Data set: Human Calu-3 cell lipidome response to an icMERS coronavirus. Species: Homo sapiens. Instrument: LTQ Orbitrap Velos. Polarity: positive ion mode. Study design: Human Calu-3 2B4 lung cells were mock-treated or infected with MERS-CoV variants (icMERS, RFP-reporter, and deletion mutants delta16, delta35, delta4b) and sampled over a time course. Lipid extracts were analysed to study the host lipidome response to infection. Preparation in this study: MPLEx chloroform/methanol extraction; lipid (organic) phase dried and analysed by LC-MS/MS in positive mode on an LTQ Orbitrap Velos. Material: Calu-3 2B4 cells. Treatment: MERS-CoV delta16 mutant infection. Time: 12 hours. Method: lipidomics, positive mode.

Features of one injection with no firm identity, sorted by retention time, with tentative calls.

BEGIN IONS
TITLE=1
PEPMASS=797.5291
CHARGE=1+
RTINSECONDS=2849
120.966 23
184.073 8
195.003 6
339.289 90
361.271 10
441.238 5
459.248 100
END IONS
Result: Best ion formula, uncertain: C42H79NaO10P+.
Peak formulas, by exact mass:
- m/z 459.248 C21H41NaO7P+
- m/z 441.238 C21H39NaO6P+
- m/z 361.271 C21H38NaO3+
- m/z 339.289 C21H39O3+
- m/z 195.003 C3H9NaO6P+

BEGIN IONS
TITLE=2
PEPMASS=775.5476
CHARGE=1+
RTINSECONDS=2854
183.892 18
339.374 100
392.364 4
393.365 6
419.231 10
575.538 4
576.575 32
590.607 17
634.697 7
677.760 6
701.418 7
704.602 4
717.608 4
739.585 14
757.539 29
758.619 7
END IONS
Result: Best ion formula, uncertain: C42H80O10P+. This scan alone may not settle the call. Some main peaks are unassigned, so the spectrum may be mixed.

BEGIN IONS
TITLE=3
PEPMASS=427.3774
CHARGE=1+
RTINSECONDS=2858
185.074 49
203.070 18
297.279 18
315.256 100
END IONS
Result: Composition C26H51O4+; not identified further. This scan alone may not settle the call.

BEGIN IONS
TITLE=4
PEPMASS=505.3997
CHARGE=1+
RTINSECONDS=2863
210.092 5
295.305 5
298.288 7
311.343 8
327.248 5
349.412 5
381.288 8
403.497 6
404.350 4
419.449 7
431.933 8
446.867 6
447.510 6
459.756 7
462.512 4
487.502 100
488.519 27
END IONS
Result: Best ion formula, uncertain: C30H53N2O4+. This scan alone may not settle the call.

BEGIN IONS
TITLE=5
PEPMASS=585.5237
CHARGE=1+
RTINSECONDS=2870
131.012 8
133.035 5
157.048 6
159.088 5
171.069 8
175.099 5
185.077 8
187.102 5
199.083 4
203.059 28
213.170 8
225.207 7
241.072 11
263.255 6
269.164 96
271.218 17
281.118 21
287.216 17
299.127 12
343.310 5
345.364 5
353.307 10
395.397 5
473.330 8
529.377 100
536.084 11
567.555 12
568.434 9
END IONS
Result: Best ion formula, uncertain: C39H69O3+. This scan alone may not settle the call. Some main peaks are unassigned, so the spectrum may be mixed.

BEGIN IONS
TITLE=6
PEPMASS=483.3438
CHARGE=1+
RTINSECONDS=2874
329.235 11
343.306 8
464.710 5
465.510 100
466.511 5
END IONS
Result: Composition C29H48NaO4+; not identified further. This scan alone may not settle the call.

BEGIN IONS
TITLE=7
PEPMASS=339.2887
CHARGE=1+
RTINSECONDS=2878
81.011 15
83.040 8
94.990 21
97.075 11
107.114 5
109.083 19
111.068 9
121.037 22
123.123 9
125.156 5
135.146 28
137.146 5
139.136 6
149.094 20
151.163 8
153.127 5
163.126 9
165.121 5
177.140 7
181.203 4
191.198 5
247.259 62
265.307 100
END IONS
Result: Composition C21H39O3+; not identified further. This scan alone may not settle the call.

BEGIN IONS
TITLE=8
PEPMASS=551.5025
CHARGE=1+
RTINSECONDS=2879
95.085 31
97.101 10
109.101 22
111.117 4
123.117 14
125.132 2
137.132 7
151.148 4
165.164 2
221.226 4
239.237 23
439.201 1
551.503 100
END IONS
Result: Composition C35H67O4+; not identified further. Likely class: Glycerolipids.
Peak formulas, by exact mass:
- m/z 551.503 precursor
- m/z 239.237 C16H31O+
- m/z 221.226 C16H29+
- m/z 165.164 C12H21+
- m/z 151.148 C11H19+
- m/z 137.132 C10H17+
- m/z 125.132 C9H17+
- m/z 123.117 C9H15+
- m/z 111.117 C8H15+
- m/z 109.101 C8H13+
- m/z 97.101 C7H13+
- m/z 95.085 C7H11+

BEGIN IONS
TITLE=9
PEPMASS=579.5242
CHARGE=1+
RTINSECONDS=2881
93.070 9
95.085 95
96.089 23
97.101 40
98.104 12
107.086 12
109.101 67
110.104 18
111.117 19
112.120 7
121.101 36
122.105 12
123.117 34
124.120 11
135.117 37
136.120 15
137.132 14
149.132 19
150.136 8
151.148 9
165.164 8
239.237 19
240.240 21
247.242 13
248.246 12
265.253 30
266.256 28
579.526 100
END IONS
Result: Fragments with one fitting formula: 165.164 C12H21+, 151.148 C11H19+, 149.132 C11H17+, 137.132 C10H17+, 135.117 C10H15+, 123.117 C9H15+, 121.101 C9H13+, 111.117 C8H15+, 109.101 C8H13+, 107.086 C8H11+, 97.101 C7H13+, 95.085 C7H11+, 93.070 C7H9+. Tentative formulas, best first: C39H67N2O+, score 0.15.

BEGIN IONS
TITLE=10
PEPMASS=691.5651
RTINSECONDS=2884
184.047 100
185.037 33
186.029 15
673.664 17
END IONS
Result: Likely inorganic or metal-containing ion. This scan alone may not settle the call.

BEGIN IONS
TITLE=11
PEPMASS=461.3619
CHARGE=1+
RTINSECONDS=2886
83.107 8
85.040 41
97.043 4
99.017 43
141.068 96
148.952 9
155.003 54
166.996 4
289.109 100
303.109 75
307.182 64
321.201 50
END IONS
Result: Best ion formula, uncertain: C29H49O4+. Another ion of the same compound would help confirm this. Some main peaks are unassigned, so the spectrum may be mixed.

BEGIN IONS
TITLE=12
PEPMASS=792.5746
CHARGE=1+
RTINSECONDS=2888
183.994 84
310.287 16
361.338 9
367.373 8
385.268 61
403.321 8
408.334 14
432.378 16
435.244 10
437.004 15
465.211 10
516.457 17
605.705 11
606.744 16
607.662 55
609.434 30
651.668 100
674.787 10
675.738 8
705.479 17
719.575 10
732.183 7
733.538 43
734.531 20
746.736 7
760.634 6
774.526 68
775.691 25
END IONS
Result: Best ion formula, uncertain: C42H83NO10P+.

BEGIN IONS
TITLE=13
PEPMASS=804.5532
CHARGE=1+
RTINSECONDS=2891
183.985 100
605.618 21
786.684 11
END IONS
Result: Best ion formula, uncertain: C46H79NO8P+. This scan alone may not settle the call. Some main peaks are unassigned, so the spectrum may be mixed.

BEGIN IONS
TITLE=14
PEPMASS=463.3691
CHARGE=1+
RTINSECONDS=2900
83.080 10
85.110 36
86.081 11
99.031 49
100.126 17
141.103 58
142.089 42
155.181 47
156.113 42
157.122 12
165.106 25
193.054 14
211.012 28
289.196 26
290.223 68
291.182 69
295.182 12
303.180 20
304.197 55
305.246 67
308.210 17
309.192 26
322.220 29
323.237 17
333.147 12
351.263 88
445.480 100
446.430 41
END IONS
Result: Fragments with one fitting formula: 156.113 C7H14N3O+, 141.103 C7H13N2O+.

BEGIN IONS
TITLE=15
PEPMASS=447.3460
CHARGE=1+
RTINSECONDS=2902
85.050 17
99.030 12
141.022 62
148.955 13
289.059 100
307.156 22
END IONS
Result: Best ion formula, uncertain: C28H47O4+. This scan alone may not settle the call. Some main peaks are unassigned, so the spectrum may be mixed.

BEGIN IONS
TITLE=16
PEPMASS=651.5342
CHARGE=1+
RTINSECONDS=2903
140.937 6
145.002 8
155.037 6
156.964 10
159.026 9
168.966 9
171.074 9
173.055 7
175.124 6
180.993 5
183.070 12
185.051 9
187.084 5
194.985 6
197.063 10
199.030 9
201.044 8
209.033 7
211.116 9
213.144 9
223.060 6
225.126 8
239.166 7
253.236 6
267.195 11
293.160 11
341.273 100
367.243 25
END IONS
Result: Composition C43H71O4+; not identified further. This scan alone may not settle the call. Some main peaks are unassigned, so the spectrum may be mixed.

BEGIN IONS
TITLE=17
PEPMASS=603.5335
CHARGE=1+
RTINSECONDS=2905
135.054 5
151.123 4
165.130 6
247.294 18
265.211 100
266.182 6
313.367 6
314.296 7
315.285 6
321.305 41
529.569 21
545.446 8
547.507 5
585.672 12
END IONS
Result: Composition C39H71O4+; not identified further. This scan alone may not settle the call.

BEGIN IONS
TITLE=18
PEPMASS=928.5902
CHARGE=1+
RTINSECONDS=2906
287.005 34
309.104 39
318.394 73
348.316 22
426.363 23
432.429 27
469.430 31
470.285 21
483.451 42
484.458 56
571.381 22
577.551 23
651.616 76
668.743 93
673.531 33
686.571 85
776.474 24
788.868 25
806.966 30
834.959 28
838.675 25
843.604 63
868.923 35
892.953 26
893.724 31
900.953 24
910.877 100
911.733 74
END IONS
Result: Best ion formula, uncertain: C49H87NO13P+. Another ion of the same compound would help confirm this.

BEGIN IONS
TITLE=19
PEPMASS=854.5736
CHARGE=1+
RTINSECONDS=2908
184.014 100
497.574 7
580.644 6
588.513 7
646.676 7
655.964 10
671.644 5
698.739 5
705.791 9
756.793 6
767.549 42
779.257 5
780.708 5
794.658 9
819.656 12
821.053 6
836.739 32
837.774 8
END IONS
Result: Best ion formula, uncertain: C43H85NO13P+. This scan alone may not settle the call.
Peak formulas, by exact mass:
- m/z 588.513 C34H71NO4P+
